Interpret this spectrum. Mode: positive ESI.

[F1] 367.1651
172.0754 999 C11H10NO+
196.0964 625 C10H14NO3+
367.1646 468 precursor
130.0652 79 C9H8N+
194.0809 77 C10H12NO3+
152.0708 48 C8H10NO2+
-> Ion C21H23N2O4+, likely [M+H]+ of C21H22N2O4; structure open. Confidence 0.73. Retention time: 158 s.
Candidates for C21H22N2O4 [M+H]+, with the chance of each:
  Cc1cccc2cc(CN(CC3CCCO3)C(=O)c3ccco3)c(=O)[nH]c12: 38%
  Cc1ccc2[nH]c(=O)c(CN(CC3CCCO3)C(=O)c3ccco3)cc2c1: 14%
  COCC(=O)N(Cc1cc2ccc(C)cc2nc1O)c1ccc(OC)cc1: 9%
  COCC(=O)N(Cc1cc2cc(C)ccc2nc1O)c1ccc(OC)cc1: 7%
  something else: 32%

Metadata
Instrument: LTQ Orbitrap
Preparation in this study: Pure compounds analysed on an LTQ Orbitrap in positive ionisation mode.
Run details: method: LTQ Orbitrap, positive mode; material: pure plant-derived natural compound; run type: standard
Title: MSMS-Chooser-[PF021361-STds]
